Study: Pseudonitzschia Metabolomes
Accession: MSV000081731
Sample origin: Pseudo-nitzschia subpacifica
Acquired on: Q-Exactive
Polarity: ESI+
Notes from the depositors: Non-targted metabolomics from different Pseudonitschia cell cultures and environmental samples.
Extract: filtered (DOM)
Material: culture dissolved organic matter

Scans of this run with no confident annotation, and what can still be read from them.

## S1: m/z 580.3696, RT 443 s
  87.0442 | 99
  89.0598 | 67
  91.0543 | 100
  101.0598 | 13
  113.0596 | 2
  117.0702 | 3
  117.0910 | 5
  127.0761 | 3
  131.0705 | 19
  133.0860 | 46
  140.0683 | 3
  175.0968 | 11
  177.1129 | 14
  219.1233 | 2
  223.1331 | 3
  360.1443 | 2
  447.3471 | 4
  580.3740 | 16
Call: [M+NH4]+ of C28H50O11; a weak lead is OCCOCCOCCCOCCOCCOCCOCCOCCOCCOCCOCc1ccccc1 or something close to it. Likely class: Benzene and substituted derivatives. Confidence 0.50.
Peaks: 580.3740 precursor; 177.1129 C8H17O4+; 175.0968 C8H15O4+; 133.0860 C6H13O3+; 131.0705 C6H11O3+; 117.0910 C6H13O2+; 101.0598 C5H9O2+; 91.0543 C7H7+; 89.0598 C4H9O2+; 87.0442 C4H7O2+

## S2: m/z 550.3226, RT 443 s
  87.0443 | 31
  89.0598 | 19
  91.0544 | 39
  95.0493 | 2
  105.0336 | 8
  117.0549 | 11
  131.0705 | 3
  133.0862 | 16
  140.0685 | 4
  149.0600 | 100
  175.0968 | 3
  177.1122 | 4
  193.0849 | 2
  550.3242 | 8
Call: C26H48NO11+; most likely C26H44O11 as [M+NH4]+. No structure assigned. This scan alone may not settle the call. Confidence 0.90.
Candidates for C26H44O11 [M+NH4]+, with the chance of each: COC(=O)COCCOCCOCCOCCOCCOCCOCCOCCOCc1ccccc1: 0.19; O=C(O)CCOCCOCCOCCOCCOCCOCCOCCOCCOCc1ccccc1: 0.14; O=C(CCOCCOCCOCCOCCOCCOCCOCCOCCO)OCc1ccccc1: 0.05; other: 0.62
Peaks: 550.3242 precursor; 149.0600 C9H9O2+; 133.0862 C6H13O3+; 117.0549 C5H9O3+; 105.0336 C7H5O+; 91.0544 C7H7+; 89.0598 C4H9O2+; 87.0443 C4H7O2+

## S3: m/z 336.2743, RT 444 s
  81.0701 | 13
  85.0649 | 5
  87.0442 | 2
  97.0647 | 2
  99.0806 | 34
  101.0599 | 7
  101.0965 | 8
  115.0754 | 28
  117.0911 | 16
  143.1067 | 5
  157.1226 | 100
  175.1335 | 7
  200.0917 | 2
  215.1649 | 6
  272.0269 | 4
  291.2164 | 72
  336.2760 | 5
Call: C17H38NO5+; most likely C17H34O5 as [M+NH4]+. No structure assigned. Confidence 0.83.
Peaks: 336.2760 precursor; 291.2164 C15H31O5+; 175.1335 C9H19O3+; 157.1226 C9H17O2+; 143.1067 C8H15O2+; 117.0911 C6H13O2+; 115.0754 C6H11O2+; 101.0965 C6H13O+; 101.0599 C5H9O2+; 99.0806 C6H11O+; 85.0649 C5H9O+; 81.0701 C6H9+

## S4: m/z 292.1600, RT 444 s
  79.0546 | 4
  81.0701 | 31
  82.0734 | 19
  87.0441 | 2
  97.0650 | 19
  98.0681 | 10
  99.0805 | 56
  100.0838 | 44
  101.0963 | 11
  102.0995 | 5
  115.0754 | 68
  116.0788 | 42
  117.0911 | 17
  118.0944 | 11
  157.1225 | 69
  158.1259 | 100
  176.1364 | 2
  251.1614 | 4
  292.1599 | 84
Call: Small ions: 81.0701 C6H9+. Formula: undetermined. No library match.

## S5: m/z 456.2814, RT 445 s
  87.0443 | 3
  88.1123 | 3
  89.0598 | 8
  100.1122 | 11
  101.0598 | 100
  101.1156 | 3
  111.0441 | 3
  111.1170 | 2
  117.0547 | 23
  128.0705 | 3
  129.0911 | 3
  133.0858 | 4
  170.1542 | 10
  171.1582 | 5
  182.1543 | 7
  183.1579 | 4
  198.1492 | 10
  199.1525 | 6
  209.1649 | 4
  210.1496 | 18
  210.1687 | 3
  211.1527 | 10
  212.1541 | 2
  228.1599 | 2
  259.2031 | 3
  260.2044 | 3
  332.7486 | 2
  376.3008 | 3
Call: Small ions: 170.1542 C10H20NO+, 117.0547 C5H9O3+, 101.0598 C5H9O2+, 100.1122 C6H14N+, 89.0598 C4H9O2+. Formula candidates: C20H42NO10+ (71% of fragment height). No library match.

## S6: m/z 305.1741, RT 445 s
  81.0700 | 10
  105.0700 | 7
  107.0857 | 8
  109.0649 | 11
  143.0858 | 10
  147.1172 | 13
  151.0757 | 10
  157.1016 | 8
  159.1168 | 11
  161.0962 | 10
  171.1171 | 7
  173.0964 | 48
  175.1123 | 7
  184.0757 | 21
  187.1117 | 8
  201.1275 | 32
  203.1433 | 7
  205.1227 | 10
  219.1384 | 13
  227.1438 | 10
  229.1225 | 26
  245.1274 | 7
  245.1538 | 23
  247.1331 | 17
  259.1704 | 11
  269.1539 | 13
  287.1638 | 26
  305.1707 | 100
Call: Losses from the precursor: H2O to 287.1638, 2 H2O to 269.1539, C2H4O2 to 245.1538, C6H10O4 to 159.1168. Formula candidates: C18H25O4+ (94% of fragment height). Under C18H25O4+: fragment formulas: 287.1638 C18H23O3+, 269.1539 C18H21O2+, 259.1704 C17H23O2+, 247.1331 C15H19O3+, 245.1538 C16H21O2+, 229.1225 C15H17O2+, 227.1438 C16H19O+, 219.1384 C14H19O2+, 205.1227 C13H17O2+, 203.1433 C14H19O+, 201.1275 C14H17O+, 187.1117 C13H15O+, 175.1123 C12H15O+, 173.0964 C12H13O+, 171.1171 C13H15+, 161.0962 C11H13O+, 159.1168 C12H15+, 157.1016 C12H13+, 151.0757 C9H11O2+, 147.1172 C11H15+, 143.0858 C11H11+, 109.0649 C7H9O+, 107.0857 C8H11+, 105.0700 C8H9+, 81.0700 C6H9+. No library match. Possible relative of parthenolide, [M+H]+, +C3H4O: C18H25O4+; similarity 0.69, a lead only.

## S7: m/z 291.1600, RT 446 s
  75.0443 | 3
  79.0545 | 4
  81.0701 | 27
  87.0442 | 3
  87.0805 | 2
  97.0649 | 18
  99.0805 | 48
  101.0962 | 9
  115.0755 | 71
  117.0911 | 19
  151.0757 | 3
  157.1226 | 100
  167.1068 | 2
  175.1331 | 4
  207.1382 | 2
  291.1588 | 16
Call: Formula candidates: C17H23O4+ (94% of fragment height). If right, neutral C17H22O4, [M+H]+. Under C17H23O4+: fragment formulas: 175.1331 C9H19O3+, 157.1226 C9H17O2+, 117.0911 C6H13O2+, 115.0755 C6H11O2+, 101.0962 C6H13O+, 99.0805 C6H11O+, 97.0649 C6H9O+, 81.0701 C6H9+. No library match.

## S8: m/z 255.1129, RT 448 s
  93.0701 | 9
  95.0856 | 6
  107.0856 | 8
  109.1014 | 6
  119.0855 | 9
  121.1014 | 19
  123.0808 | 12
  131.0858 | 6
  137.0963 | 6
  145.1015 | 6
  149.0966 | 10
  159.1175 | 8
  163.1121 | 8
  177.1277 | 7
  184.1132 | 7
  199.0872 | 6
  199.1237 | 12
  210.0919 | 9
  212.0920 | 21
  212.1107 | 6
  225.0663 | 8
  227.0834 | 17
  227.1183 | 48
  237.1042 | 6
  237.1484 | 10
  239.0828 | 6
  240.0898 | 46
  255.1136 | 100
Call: C15H15N2O2+; most likely C15H14N2O2 as [M+H]+. No structure assigned. Confidence 0.84.
Peaks: 255.1136 precursor; 240.0898 C14H12N2O2+•; 227.1183 C14H15N2O+; 225.0663 C13H9N2O2+; 210.0919 C14H12NO+; 199.1237 C13H15N2+; 199.0872 C12H11N2O+; 184.1132 C13H14N+; 159.1175 C12H15+; 145.1015 C11H13+; 131.0858 C10H11+; 123.0808 C8H11O+; 119.0855 C9H11+; 107.0856 C8H11+; 95.0856 C7H11+; 93.0701 C7H9+

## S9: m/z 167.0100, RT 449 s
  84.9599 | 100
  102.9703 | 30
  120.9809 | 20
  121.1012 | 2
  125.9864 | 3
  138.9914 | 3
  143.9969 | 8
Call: Reads as calcium adduct ion (CaC3H8N2O2Na+). Confidence 0.86.

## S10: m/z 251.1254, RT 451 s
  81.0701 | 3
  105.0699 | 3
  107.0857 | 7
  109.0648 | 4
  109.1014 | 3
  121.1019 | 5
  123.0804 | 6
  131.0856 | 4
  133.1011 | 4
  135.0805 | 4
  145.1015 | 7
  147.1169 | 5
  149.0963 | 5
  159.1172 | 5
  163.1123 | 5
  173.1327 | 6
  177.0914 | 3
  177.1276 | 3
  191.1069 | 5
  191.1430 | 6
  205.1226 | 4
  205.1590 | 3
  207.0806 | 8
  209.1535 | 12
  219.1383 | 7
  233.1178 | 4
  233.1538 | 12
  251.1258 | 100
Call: Ion formula C12H20NaO4+; adduct and structure open. Another ion of the same compound would help confirm this. Confidence 0.91.
Peaks: 251.1258 precursor; 191.1069 C12H15O2+; 177.1276 C12H17O+; 177.0914 C11H13O2+; 163.1123 C11H15O+; 159.1172 C12H15+; 149.0963 C10H13O+; 147.1169 C11H15+; 145.1015 C11H13+; 135.0805 C9H11O+; 133.1011 C10H13+; 131.0856 C10H11+; 123.0804 C8H11O+; 121.1019 C9H13+; 109.1014 C8H13+; 109.0648 C7H9O+; 107.0857 C8H11+; 105.0699 C8H9+; 81.0701 C6H9+

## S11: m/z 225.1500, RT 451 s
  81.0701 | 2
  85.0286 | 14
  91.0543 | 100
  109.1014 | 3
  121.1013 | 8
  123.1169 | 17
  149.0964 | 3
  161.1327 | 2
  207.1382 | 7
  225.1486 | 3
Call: Small ions: 123.1169 C9H15+, 121.1013 C9H13+, 91.0543 C7H7+, 85.0286 C4H5O2+. Often a marker: 91.0543 (benzyl or tropylium); isomers are possible. Formula: undetermined. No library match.

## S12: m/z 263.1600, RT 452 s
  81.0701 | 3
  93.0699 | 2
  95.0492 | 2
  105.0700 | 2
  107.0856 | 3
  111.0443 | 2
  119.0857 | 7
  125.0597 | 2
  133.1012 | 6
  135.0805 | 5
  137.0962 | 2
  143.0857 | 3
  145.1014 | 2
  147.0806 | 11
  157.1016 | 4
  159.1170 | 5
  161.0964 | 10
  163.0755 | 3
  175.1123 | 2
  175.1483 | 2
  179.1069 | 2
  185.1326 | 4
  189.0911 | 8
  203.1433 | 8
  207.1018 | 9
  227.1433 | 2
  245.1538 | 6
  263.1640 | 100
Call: Small ions: 157.1016 C12H13+, 137.0962 C9H13O+, 125.0597 C7H9O2+, 107.0856 C8H11+, 95.0492 C6H7O+, 93.0699 C7H9+, 81.0701 C6H9+. Formula: undetermined. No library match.

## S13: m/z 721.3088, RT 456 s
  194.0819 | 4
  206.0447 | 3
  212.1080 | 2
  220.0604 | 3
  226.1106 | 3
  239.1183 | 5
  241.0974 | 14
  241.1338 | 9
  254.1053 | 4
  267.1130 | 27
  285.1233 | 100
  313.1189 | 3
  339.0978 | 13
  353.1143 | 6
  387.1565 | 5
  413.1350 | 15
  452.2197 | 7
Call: Formula candidates: C38H49N4O6S2+ (100% of fragment height). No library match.

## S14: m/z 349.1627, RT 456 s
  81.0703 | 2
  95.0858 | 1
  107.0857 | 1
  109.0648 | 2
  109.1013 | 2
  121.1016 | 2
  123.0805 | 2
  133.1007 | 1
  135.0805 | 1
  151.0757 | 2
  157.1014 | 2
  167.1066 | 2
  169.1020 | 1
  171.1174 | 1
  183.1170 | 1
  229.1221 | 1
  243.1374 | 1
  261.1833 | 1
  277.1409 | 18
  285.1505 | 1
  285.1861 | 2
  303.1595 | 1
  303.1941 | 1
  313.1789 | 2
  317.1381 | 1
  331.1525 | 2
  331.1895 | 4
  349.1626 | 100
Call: Ion formula probably C17H26NaO6+. This scan alone may not settle the call. Confidence 0.63.
Peaks: 349.1626 precursor; 331.1525 C17H24NaO5+; 277.1409 C14H22NaO4+; 261.1833 C15H26NaO2+; 243.1374 C16H19O2+; 229.1221 C15H17O2+; 183.1170 C14H15+; 171.1174 C13H15+; 169.1020 C13H13+; 167.1066 C10H15O2+; 157.1014 C12H13+; 151.0757 C9H11O2+; 135.0805 C9H11O+; 133.1007 C10H13+; 123.0805 C8H11O+; 121.1016 C9H13+; 109.1013 C8H13+; 109.0648 C7H9O+; 107.0857 C8H11+; 95.0858 C7H11+; 81.0703 C6H9+

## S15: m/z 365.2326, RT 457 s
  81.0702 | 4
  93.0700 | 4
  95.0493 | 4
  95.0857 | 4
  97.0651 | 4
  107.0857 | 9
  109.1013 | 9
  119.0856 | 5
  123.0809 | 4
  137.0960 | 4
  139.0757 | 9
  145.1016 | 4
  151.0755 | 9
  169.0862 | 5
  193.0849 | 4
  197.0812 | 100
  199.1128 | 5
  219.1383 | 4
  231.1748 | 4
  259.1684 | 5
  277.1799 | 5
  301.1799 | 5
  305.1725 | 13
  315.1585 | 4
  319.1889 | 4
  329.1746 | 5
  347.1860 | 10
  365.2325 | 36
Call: Ion formula probably C21H33O5+. Confidence 0.79.
Peaks: 365.2325 precursor; 301.1799 C19H25O3+; 277.1799 C17H25O3+; 199.1128 C14H15O+; 197.0812 C10H13O4+; 169.0862 C9H13O3+; 151.0755 C9H11O2+; 145.1016 C11H13+; 139.0757 C8H11O2+; 119.0856 C9H11+; 109.1013 C8H13+; 107.0857 C8H11+; 95.0857 C7H11+; 81.0702 C6H9+

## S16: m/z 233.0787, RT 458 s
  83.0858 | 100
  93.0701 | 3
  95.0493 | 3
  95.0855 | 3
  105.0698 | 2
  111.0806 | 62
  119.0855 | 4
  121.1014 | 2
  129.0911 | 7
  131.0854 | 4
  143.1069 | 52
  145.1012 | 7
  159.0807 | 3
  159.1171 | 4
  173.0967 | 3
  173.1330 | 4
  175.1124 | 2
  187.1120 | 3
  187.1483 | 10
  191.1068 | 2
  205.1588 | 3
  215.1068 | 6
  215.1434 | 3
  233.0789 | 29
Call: C11H14NaO4+; most likely C11H14O4 as [M+Na]+. No structure assigned. This scan alone may not settle the call. Confidence 0.70.
Peaks: 233.0789 precursor; 131.0854 C10H11+; 129.0911 C7H13O2+; 119.0855 C9H11+; 111.0806 C7H11O+; 83.0858 C6H11+

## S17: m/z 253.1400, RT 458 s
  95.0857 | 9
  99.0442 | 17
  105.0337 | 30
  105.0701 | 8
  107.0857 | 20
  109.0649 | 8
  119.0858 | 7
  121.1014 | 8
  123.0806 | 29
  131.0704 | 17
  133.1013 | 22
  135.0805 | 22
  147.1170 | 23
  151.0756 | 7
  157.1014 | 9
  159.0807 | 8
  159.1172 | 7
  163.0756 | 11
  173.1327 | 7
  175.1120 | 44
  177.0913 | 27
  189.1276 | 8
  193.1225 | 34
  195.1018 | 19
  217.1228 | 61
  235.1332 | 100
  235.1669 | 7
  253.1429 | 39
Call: Small ions: 131.0704 C6H11O3+, 99.0442 C5H7O2+, 95.0857 C7H11+. Formula: undetermined. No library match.

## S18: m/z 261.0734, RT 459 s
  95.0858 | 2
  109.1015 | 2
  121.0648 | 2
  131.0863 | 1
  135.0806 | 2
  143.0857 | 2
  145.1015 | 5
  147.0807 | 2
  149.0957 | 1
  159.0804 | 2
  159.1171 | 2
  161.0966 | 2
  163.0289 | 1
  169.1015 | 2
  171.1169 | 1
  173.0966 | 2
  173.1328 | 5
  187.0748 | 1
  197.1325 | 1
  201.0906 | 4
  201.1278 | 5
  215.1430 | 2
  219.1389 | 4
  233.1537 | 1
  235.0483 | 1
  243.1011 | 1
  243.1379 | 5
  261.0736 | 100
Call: C12H14NaO5+; most likely C12H14O5 as [M+Na]+. No structure assigned.

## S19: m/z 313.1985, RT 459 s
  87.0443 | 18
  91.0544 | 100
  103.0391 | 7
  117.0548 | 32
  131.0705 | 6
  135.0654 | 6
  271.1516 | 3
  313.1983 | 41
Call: Ion formula probably C15H30NaO5+. Another ion of the same compound would help confirm this. Confidence 0.59.
Peaks: 313.1983 precursor; 135.0654 C5H11O4+; 131.0705 C6H11O3+; 117.0548 C5H9O3+; 103.0391 C4H7O3+; 91.0544 C7H7+; 87.0443 C4H7O2+
